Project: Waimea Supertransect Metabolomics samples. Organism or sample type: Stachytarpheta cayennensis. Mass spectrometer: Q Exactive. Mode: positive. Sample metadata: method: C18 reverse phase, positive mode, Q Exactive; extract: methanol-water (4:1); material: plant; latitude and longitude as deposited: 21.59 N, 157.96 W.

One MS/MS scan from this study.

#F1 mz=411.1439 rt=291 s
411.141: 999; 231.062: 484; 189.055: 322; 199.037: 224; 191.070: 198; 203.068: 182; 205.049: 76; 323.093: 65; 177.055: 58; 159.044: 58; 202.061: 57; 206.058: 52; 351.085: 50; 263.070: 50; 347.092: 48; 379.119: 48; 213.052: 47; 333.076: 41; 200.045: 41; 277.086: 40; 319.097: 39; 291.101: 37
No confident match or formula.
